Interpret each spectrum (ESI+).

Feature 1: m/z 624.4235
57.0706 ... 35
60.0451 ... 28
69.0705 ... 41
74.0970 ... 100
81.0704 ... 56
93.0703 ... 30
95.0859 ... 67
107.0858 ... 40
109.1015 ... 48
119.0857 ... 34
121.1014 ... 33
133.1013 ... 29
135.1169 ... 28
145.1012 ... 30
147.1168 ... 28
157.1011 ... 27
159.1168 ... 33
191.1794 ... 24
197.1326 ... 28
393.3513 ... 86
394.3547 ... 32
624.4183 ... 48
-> Fragments with one fitting formula: 119.0857 C9H11+, 109.1015 C8H13+, 107.0858 C8H11+, 95.0859 C7H11+, 93.0703 C7H9+, 81.0704 C6H9+. No confident formula. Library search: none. tR 613 s.

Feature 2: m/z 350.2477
55.0549 ... 45 <C4H7+>
57.0705 ... 69 <C4H9+>
60.0450 ... 50 <C2H6NO+>
67.0548 ... 36 <C5H7+>
69.0704 ... 100 <C5H9+>
71.0861 ... 59 <C5H11+>
81.0704 ... 79 <C6H9+>
83.0860 ... 86 <C6H11+>
85.1017 ... 23 <C6H13+>
93.0704 ... 19 <C7H9+>
95.0859 ... 91 <C7H11+>
97.1015 ... 56 <C7H13+>
107.0857 ... 26 <C8H11+>
109.1014 ... 56 <C8H13+>
111.1171 ... 23 <C8H15+>
121.1012 ... 27
123.1169 ... 32
135.1171 ... 21
206.0963 ... 89 <C15H12N+>
217.0051 ... 24
332.2370 ... 22 <C24H30N+ (H2O lost)>
350.2479 ... 69 <precursor>
-> The ion is C24H32NO+. This scan alone may not settle the call. Confidence 0.97. tR 614 s.

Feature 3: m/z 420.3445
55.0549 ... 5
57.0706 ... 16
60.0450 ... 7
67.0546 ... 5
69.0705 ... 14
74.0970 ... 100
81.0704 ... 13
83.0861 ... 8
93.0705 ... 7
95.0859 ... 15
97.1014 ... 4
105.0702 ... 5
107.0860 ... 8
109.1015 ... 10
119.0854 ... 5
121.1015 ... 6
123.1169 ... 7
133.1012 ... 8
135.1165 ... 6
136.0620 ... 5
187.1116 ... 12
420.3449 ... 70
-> Fragments with one fitting formula: 119.0854 C9H11+, 109.1015 C8H13+, 107.0860 C8H11+, 95.0859 C7H11+, 93.0705 C7H9+, 81.0704 C6H9+, 67.0546 C5H7+. No confident formula. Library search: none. tR 614 s.

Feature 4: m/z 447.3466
57.0706 ... 19 <C4H9+>
60.0450 ... 11
69.0705 ... 22 <C5H9+>
71.0862 ... 11 <C5H11+>
74.0970 ... 19
81.0704 ... 13 <C6H9+>
83.0861 ... 12 <C6H11+>
93.0704 ... 9 <C7H9+>
95.0859 ... 15 <C7H11+>
107.0856 ... 10 <C8H11+>
109.1015 ... 11 <C8H13+>
121.1014 ... 8
133.1011 ... 10
135.1169 ... 8
181.0494 ... 11 <C9H9O4+>
195.0651 ... 33 <C10H11O4+>
209.0807 ... 20 <C11H13O4+>
223.0963 ... 22 <C12H15O4+>
237.1120 ... 20 <C13H17O4+>
251.1275 ... 17 <C14H19O4+>
265.1408 ... 8
447.3481 ... 100 <precursor>
-> Ion formula probably C28H47O4+. Confidence 0.84. tR 615 s.

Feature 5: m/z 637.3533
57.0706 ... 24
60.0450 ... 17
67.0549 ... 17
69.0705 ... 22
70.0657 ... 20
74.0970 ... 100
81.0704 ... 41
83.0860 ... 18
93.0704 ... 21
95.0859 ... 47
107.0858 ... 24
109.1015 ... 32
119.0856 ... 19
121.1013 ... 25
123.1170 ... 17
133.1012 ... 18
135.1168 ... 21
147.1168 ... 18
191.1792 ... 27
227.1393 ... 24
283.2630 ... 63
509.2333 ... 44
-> Fragments with one fitting formula: 119.0856 C9H11+, 109.1015 C8H13+, 107.0858 C8H11+, 95.0859 C7H11+, 93.0704 C7H9+, 83.0860 C6H11+, 81.0704 C6H9+. No confident formula. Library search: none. tR 616 s.

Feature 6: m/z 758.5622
57.0706 ... 20 <C4H9+>
60.0451 ... 21
69.0705 ... 16 <C5H9+>
74.0970 ... 100
81.0704 ... 34 <C6H9+>
93.0703 ... 20 <C7H9+>
95.0859 ... 41 <C7H11+>
105.0703 ... 16 <C8H9+>
107.0858 ... 26 <C8H11+>
109.1015 ... 30 <C8H13+>
119.0857 ... 21 <C9H11+>
121.1013 ... 27
123.1170 ... 17
133.1012 ... 26
135.1170 ... 17
136.0617 ... 19
145.1012 ... 18
147.1168 ... 19
159.1167 ... 20
173.1324 ... 42
191.1793 ... 15 <C14H23+>
283.2629 ... 27 <C18H35O2+>
-> The ion is C38H80NO13+. This scan alone may not settle the call. Confidence 0.93. tR 617 s.

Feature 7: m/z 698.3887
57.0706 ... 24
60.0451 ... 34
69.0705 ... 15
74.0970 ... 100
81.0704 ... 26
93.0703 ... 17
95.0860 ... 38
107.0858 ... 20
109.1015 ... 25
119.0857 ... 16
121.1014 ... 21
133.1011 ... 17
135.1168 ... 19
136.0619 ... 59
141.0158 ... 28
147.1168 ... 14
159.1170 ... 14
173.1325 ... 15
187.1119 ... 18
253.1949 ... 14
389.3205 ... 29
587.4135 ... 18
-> Fragments with one fitting formula: 119.0857 C9H11+, 109.1015 C8H13+, 107.0858 C8H11+, 95.0860 C7H11+, 93.0703 C7H9+, 81.0704 C6H9+. No confident formula. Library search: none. tR 618 s.

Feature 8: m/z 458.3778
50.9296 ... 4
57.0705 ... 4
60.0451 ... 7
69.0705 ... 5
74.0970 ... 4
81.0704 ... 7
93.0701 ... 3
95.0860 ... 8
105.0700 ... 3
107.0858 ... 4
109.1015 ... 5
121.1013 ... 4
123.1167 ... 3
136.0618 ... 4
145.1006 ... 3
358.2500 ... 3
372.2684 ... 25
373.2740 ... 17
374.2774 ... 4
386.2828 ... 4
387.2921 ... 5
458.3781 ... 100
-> Fragments with one fitting formula: 109.1015 C8H13+, 107.0858 C8H11+, 105.0700 C8H9+, 95.0860 C7H11+, 93.0701 C7H9+, 81.0704 C6H9+. No confident formula. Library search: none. tR 618 s.

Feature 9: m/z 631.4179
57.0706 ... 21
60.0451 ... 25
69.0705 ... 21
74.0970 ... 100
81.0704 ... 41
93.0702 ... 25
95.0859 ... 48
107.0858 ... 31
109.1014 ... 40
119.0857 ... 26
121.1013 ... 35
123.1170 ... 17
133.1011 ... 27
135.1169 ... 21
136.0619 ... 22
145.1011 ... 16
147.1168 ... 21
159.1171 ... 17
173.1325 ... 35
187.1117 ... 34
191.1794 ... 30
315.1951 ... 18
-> Fragments with one fitting formula: 119.0857 C9H11+, 109.1014 C8H13+, 107.0858 C8H11+, 95.0859 C7H11+, 93.0702 C7H9+, 81.0704 C6H9+, 74.0970 C4H12N+. No confident formula. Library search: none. tR 619 s.

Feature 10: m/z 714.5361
57.0706 ... 21 <C4H9+>
60.0451 ... 20
69.0705 ... 14 <C5H9+>
74.0970 ... 100
81.0704 ... 29 <C6H9+>
93.0704 ... 15 <C7H9+>
95.0860 ... 28 <C7H11+>
107.0858 ... 18 <C8H11+>
109.1015 ... 21 <C8H13+>
119.0857 ... 15 <C9H11+>
121.1013 ... 24
123.1170 ... 12
133.1009 ... 17
135.1168 ... 14
136.0618 ... 25
147.0803 ... 23 <C10H11O+>
147.1170 ... 13
159.1168 ... 14
173.1324 ... 24
187.1117 ... 59 <C13H15O+>
283.2057 ... 13 <C20H27O+>
283.2623 ... 20
-> The ion is C36H76NO12+. This scan alone may not settle the call. Confidence 0.94. tR 619 s.

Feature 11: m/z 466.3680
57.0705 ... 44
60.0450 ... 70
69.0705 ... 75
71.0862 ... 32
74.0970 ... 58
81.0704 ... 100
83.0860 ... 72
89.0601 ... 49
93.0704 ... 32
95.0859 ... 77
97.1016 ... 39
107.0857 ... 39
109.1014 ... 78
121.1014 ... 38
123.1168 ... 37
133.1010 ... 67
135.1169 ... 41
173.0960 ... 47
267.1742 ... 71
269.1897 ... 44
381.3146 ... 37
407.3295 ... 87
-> Fragments with one fitting formula: 109.1014 C8H13+, 107.0857 C8H11+, 97.1016 C7H13+, 95.0859 C7H11+, 93.0704 C7H9+, 89.0601 C4H9O2+, 83.0860 C6H11+, 81.0704 C6H9+. No confident formula. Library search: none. tR 619 s.

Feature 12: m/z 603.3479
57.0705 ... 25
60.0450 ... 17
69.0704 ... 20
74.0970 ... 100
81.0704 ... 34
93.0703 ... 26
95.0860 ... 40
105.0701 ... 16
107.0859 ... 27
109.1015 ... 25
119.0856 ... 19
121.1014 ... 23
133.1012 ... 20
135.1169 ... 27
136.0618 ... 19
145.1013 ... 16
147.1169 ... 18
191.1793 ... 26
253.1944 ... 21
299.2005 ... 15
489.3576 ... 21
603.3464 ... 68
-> Fragments with one fitting formula: 119.0856 C9H11+, 109.1015 C8H13+, 107.0859 C8H11+, 105.0701 C8H9+, 95.0860 C7H11+, 93.0703 C7H9+, 81.0704 C6H9+, 69.0704 C5H9+. No confident formula. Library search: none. tR 619 s.

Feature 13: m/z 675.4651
57.0705 ... 14 <C4H9+>
60.0451 ... 11
69.0705 ... 14 <C5H9+>
74.0970 ... 75
81.0704 ... 22 <C6H9+>
93.0703 ... 14 <C7H9+>
95.0859 ... 25 <C7H11+>
105.0701 ... 10 <C8H9+>
107.0858 ... 15 <C8H11+>
109.1014 ... 17 <C8H13+>
119.0856 ... 11 <C9H11+>
121.1012 ... 16
131.0857 ... 9
133.1012 ... 15
135.1168 ... 13
136.0618 ... 30
145.1012 ... 10
147.1168 ... 13
159.1168 ... 10
173.1324 ... 12
191.1792 ... 21 <C14H23+>
675.4677 ... 100 <precursor>
-> The ion is C34H68NaO11+. Likely class: Fatty Acyls. Another ion of the same compound would help confirm this. Confidence 0.97. tR 620 s.

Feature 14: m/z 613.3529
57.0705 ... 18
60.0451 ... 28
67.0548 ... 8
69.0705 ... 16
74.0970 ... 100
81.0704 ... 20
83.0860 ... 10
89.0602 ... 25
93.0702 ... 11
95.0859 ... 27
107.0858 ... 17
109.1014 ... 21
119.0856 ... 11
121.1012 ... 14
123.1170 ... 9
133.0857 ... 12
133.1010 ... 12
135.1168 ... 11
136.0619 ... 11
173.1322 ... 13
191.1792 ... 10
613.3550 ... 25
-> Fragments with one fitting formula: 119.0856 C9H11+, 109.1014 C8H13+, 107.0858 C8H11+, 95.0859 C7H11+, 93.0702 C7H9+, 89.0602 C4H9O2+, 83.0860 C6H11+, 81.0704 C6H9+, 74.0970 C4H12N+. No confident formula. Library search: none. tR 621 s.

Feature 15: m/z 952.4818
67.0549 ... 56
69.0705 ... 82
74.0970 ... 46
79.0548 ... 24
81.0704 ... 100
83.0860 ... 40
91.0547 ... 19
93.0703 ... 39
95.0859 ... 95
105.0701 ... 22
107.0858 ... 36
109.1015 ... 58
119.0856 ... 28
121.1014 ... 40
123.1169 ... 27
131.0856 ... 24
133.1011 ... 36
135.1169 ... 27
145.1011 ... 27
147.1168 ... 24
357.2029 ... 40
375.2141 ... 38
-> Fragments with one fitting formula: 119.0856 C9H11+, 109.1015 C8H13+, 107.0858 C8H11+, 105.0701 C8H9+, 95.0859 C7H11+, 93.0703 C7H9+, 91.0547 C7H7+, 83.0860 C6H11+, 81.0704 C6H9+, 79.0548 C6H7+, 74.0970 C4H12N+. No confident formula. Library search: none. tR 622 s.

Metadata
Source given for the study: environmental samples
Mass spectrometer: Q Exactive HF
Preparation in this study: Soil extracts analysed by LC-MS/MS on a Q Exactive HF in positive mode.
Method: positive mode LC-MS/MS, Q Exactive HF
Material: forest soil
Setting: forest
Title: Tuebingen Forest Soil Meta-Metabolome
